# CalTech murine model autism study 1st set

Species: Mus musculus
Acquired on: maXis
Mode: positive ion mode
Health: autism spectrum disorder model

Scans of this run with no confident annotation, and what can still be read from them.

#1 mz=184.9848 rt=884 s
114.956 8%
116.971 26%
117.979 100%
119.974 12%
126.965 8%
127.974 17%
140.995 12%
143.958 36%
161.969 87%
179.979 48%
Likely inorganic or metal-containing ion. Confidence 0.80.

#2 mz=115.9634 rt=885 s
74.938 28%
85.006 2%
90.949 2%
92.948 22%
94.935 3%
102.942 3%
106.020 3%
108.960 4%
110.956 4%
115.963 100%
Likely inorganic or metal-containing ion. Confidence 0.80.

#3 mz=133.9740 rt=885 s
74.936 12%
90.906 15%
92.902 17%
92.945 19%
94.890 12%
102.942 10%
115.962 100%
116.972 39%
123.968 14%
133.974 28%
Likely inorganic or metal-containing ion. Confidence 0.80.

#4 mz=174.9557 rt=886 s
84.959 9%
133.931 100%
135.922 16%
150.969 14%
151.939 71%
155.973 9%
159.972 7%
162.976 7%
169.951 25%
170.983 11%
Likely inorganic or metal-containing ion. Confidence 0.80.

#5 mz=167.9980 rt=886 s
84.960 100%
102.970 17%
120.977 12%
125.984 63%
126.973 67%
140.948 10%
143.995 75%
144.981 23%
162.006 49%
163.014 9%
Likely inorganic or metal-containing ion. Confidence 0.80.

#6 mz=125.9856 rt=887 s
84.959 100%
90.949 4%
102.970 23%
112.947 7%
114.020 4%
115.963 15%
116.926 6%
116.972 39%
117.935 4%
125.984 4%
Likely inorganic or metal-containing ion. Confidence 0.80.

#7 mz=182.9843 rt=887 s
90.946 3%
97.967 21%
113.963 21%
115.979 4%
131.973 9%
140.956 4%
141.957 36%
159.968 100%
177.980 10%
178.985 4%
Likely inorganic or metal-containing ion. Confidence 0.80.

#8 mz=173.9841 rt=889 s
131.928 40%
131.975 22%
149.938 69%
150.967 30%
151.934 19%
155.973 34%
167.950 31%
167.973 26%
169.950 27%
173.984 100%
Likely inorganic or metal-containing ion. Confidence 0.65.

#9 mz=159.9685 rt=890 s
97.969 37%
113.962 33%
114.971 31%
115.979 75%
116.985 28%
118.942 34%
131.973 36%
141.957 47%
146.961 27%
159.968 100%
Likely inorganic or metal-containing ion. Confidence 0.80.

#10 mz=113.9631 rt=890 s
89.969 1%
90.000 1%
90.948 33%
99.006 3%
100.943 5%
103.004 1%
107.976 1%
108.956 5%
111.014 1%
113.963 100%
Likely inorganic or metal-containing ion. Confidence 0.80.

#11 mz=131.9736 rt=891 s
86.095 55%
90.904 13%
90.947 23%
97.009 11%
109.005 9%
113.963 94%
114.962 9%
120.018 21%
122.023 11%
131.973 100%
Likely inorganic or metal-containing ion. This scan alone may not settle the call. Confidence 0.78.

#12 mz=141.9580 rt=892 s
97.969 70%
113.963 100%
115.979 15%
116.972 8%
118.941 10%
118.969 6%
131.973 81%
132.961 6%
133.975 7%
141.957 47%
Likely inorganic or metal-containing ion. Confidence 0.80.

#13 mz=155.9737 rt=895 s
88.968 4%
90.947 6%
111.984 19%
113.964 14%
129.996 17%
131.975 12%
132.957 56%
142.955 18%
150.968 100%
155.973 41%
Likely inorganic or metal-containing ion. Confidence 0.80.

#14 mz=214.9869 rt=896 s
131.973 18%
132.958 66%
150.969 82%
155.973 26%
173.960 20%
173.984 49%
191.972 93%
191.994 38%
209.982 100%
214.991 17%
Likely inorganic or metal-containing ion. Confidence 0.80.

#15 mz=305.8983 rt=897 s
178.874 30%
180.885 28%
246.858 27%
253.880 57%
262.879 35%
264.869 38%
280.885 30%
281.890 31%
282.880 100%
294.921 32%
Likely inorganic or metal-containing ion. Confidence 0.65.

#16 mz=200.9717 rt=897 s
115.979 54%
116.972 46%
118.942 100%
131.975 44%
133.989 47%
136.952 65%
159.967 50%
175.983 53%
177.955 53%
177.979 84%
Likely inorganic or metal-containing ion. Confidence 0.80.

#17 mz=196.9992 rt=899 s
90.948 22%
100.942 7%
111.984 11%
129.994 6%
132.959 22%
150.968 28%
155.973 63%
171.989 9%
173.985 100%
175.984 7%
Likely inorganic or metal-containing ion. Confidence 0.80.

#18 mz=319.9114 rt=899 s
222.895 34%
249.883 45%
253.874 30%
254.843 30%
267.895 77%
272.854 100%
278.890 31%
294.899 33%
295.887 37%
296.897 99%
Likely inorganic or metal-containing ion. Confidence 0.65.

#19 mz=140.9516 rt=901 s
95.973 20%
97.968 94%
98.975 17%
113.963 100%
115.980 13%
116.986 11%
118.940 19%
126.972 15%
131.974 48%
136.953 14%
Likely inorganic or metal-containing ion. Confidence 0.80.

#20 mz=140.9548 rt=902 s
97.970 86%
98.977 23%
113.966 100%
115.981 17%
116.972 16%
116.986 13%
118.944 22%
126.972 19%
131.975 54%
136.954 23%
Likely inorganic or metal-containing ion. Confidence 0.80.
